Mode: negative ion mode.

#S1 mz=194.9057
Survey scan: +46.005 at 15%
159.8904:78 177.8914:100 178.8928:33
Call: Reads as inorganic or metal-containing ion. A better scan would help confirm this. Estimated probability 0.78. Retention time: 517 s. Energy setting: 15.

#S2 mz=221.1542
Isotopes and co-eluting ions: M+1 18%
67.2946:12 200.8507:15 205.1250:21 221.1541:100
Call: Tentative composition C14H21O2-. A better scan would help confirm this. Retention time: 520 s. Energy setting: 15.

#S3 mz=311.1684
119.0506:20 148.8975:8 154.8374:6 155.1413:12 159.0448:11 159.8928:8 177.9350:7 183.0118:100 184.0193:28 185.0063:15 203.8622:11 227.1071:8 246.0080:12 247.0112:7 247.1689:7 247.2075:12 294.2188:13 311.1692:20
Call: C17H27O3S-; most likely C17H28O3S as [M-H]-. No structure assigned. Class: Benzene and substituted derivatives. A better scan would help confirm this. Estimated probability 0.76. The spectrum may be mixed. Retention time: 521 s. Energy setting: 15.
Annotated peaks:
- 119.0506: C8H7O-
- 159.0448: C10H7O2-
- 183.0118: C8H7O3S-
- 247.1689: C16H23O2- (CH4OS lost)
- 247.2075: C17H27O- (O2S lost)
- 311.1692: C17H27O3S- precursor
Ranked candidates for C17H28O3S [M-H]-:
- 0.33 4-undecylbenzenesulfonic acid, CCCCCCCCCCCc1ccc(S(=O)(=O)O)cc1
- 0.03 4-undecan-3-ylbenzenesulfonic acid, CCCCCCCCC(CC)c1ccc(S(=O)(=O)O)cc1
- 0.64 none of these

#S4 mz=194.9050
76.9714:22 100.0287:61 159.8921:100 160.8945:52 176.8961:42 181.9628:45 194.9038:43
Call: Reads as inorganic or metal-containing ion. A better scan would help confirm this. Estimated probability 0.78. The spectrum may be mixed. Retention time: 525 s. Energy setting: 15.

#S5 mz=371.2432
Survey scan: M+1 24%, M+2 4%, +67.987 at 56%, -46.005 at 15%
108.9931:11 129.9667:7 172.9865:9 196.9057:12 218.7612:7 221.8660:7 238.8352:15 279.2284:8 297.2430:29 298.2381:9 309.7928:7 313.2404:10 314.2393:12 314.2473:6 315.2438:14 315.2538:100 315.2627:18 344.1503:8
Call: Composition C20H35O6-; not identified further. A better scan would help confirm this. Estimated probability 0.96. Retention time: 530 s. Energy setting: 15.
Annotated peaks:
- 297.2430: C18H33O3- (C2H2O3 lost)
- 313.2404: C18H33O4- (C2H2O2 lost)
- 315.2538: C18H35O4- (C2O2 lost)

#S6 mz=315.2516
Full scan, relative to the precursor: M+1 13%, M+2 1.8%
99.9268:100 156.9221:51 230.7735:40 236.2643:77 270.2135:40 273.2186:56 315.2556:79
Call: Tentative composition C18H35O4-. A better scan would help confirm this. Much of the strong signal is not assigned to this ion. Retention time: 530 s. Energy setting: 15.

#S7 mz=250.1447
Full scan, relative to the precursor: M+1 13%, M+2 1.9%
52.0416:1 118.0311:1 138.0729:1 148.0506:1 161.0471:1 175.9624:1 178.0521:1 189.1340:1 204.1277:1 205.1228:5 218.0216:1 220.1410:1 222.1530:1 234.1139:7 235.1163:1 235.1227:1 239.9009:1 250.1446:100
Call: [M-H]- of C14H21NO3; best candidate, uncertain: 2,6-Di-tert-butyl-4-nitrophenol, CC(C)(C)c1cc([N+](=O)[O-])cc(C(C)(C)C)c1O. Estimated probability 0.57. Retention time: 539 s. Energy setting: 15.
Annotated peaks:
- 118.0311: C7H4NO-
- 178.0521: C9H8NO3- (C5H12 lost)
- 205.1228: C13H17O2- (CH3NO lost)
- 234.1139: C13H16NO3- (CH4 lost)
- 250.1446: C14H20NO3- precursor
Ranked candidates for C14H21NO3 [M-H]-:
- 0.57 2,6-Di-tert-butyl-4-nitrophenol, CC(C)(C)c1cc([N+](=O)[O-])cc(C(C)(C)C)c1O
- 0.11 2,4-di-tert-butyl-6-nitrophenol, CC(C)(C)c1cc([N+](=O)[O-])c(O)c(C(C)(C)C)c1
- 0.11 2,4-ditert-butyl-5-nitrophenol, CC(C)(C)c1cc(C(C)(C)C)c([N+](=O)[O-])cc1O
- 0.05 2,3-ditert-butyl-5-nitrophenol, CC(C)(C)c1cc([N+](=O)[O-])cc(O)c1C(C)(C)C
- 0.16 none of these

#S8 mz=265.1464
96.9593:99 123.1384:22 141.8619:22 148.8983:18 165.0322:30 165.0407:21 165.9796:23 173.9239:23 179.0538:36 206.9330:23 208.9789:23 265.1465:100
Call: Tentative composition C12H25O4S-. A better scan would help confirm this. Retention time: 558 s. Energy setting: 15.

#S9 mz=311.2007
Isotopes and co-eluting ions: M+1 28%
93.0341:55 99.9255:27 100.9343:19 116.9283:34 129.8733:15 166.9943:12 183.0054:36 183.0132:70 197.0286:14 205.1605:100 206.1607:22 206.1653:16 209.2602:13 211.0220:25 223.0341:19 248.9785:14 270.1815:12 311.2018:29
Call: Tentative composition C21H27O2-. Much of the strong signal is not assigned to this ion. Retention time: 560 s. Energy setting: 15.

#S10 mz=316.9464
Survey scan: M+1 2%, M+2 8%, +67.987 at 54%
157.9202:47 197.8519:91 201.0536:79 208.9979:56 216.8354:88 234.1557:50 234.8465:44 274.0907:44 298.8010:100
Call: Reads as inorganic or metal-containing ion. A better scan would help confirm this. Estimated probability 0.78. Retention time: 561 s. Energy setting: 15.

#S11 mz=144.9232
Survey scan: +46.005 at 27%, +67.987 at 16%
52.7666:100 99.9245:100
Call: Reads as metal adduct ion. A better scan would help confirm this. Estimated probability 0.72. Retention time: 582 s. Energy setting: 15.

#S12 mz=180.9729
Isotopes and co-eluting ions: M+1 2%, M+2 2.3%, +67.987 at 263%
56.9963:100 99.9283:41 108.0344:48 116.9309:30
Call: Tentative composition C3HF3NaO4-. This ion alone may not settle the call. Much of the strong signal is not assigned to this ion. Retention time: 586 s. Energy setting: 15.

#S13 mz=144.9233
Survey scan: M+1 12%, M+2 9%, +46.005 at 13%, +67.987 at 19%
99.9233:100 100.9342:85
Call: Reads as inorganic or metal-containing ion. A better scan would help confirm this. Estimated probability 0.78. Retention time: 590 s. Energy setting: 15.

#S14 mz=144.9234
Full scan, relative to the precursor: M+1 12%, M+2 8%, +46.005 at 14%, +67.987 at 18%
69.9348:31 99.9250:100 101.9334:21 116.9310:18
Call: Reads as inorganic or metal-containing ion. A better scan would help confirm this. Estimated probability 0.78. Retention time: 606 s. Energy setting: 15.

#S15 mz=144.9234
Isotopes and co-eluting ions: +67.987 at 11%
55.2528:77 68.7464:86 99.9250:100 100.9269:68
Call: Reads as metal adduct ion. A better scan would help confirm this. Estimated probability 0.76. Retention time: 618 s. Energy setting: 15.

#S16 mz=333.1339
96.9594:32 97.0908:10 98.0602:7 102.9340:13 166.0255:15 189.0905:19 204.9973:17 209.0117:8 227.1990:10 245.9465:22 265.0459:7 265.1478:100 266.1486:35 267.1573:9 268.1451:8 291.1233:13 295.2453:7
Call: C13H26NaO6S-; most likely C12H26O4S as [M-H+HCOONa]-. No structure assigned. This ion alone may not settle the call. Estimated probability 0.84. The spectrum may be mixed. Retention time: 618 s. Energy setting: 15.
Annotated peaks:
- 96.9594: HO4S-
- 265.1478: C12H25O4S- (CHNaO2 lost)
- 267.1573: C13H24NaO4- (H2O2S lost)
- 291.1233: C11H24NaO5S- (C2H2O lost)

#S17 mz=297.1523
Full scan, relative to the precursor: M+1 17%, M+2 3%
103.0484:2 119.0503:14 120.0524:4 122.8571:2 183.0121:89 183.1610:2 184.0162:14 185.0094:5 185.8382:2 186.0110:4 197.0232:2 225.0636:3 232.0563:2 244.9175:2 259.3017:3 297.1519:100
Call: C16H25O3S-; most likely C16H26O3S as [M-H]-. No structure assigned. A better scan would help confirm this. Estimated probability 0.91. Retention time: 619 s. Energy setting: 15.
Annotated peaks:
- 119.0503: C8H7O-
- 183.0121: C8H7O3S-
- 297.1519: C16H25O3S- precursor

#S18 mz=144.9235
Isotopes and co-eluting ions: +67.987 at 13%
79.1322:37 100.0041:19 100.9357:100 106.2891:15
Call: Reads as inorganic or metal-containing ion. A better scan would help confirm this. Estimated probability 0.76. Retention time: 626 s. Energy setting: 15.

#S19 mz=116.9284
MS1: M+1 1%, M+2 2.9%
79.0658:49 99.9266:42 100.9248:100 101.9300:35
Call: Reads as inorganic or metal-containing ion. A better scan would help confirm this. Estimated probability 0.78. Retention time: 648 s. Energy setting: 15.

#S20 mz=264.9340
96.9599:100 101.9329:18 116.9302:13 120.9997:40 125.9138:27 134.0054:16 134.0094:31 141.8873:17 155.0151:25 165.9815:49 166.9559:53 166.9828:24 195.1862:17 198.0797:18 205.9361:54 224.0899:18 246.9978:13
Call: Reads as inorganic or metal-containing ion. A better scan would help confirm this. Estimated probability 0.78. The spectrum may be mixed. Retention time: 662 s. Energy setting: 15.

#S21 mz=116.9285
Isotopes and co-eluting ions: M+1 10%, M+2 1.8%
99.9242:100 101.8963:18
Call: Reads as inorganic or metal-containing ion. A better scan would help confirm this. Estimated probability 0.78. Retention time: 665 s. Energy setting: 15.

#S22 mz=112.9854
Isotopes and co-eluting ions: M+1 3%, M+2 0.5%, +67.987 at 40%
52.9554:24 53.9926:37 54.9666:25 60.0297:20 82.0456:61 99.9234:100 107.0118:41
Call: Tentative composition C2F3O2-. Much of the strong signal is not assigned to this ion. Retention time: 684 s. Energy setting: 15.

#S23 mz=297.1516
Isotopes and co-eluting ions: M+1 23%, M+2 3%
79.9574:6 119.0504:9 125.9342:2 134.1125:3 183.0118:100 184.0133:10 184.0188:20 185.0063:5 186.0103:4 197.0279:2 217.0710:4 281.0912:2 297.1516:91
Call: Tentatively 4-decan-3-ylbenzenesulfonic acid, CCCCCCCC(CC)c1ccc(S(=O)(=O)O)cc1 or a related isomer (C16H26O3S, [M-H]-). Class: Benzene and substituted derivatives. Estimated probability 0.50. Retention time: 689 s. Energy setting: 15.
Annotated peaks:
- 119.0504: C8H7O-
- 183.0118: C8H7O3S-
- 217.0710: C13H13OS- (C3H12O2 lost)
- 297.1516: C16H25O3S- precursor
Ranked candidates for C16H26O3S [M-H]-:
- 0.13 4-decan-5-ylbenzenesulfonic acid, CCCCCC(CCCC)c1ccc(S(=O)(=O)O)cc1
- 0.04 4-decan-3-ylbenzenesulfonic acid, CCCCCCCC(CC)c1ccc(S(=O)(=O)O)cc1
- 0.04 C10-LAS, CCCCCCC(CCC)c1ccc(S(=O)(=O)O)cc1
- 0.79 none of these

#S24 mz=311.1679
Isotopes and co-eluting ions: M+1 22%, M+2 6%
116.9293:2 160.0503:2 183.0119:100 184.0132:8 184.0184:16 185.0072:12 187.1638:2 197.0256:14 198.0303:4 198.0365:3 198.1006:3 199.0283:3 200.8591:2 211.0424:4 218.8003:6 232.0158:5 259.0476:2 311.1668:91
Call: C17H27O3S-; most likely C17H28O3S as [M-H]-. No structure assigned. Class: Benzene and substituted derivatives. A better scan would help confirm this. Estimated probability 0.92. Retention time: 714 s. Energy setting: 15.
Annotated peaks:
- 183.0119: C8H7O3S-
- 211.0424: C10H11O3S-
- 311.1668: C17H27O3S- precursor
Ranked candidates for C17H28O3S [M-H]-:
- 0.35 4-undecylbenzenesulfonic acid, CCCCCCCCCCCc1ccc(S(=O)(=O)O)cc1
- 0.05 4-undecan-3-ylbenzenesulfonic acid, CCCCCCCCC(CC)c1ccc(S(=O)(=O)O)cc1
- 0.03 C11-LAS, CCCCCCC(CCCC)c1ccc(S(=O)(=O)O)cc1
- 0.57 none of these

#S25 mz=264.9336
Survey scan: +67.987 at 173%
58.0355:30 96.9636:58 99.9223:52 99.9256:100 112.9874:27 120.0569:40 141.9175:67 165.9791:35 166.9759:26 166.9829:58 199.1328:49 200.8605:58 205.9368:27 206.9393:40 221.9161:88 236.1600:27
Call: Reads as inorganic or metal-containing ion. A better scan would help confirm this. Estimated probability 0.78. Retention time: 719 s. Energy setting: 15.

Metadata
MS platform: Waters SYNAPT G2-S
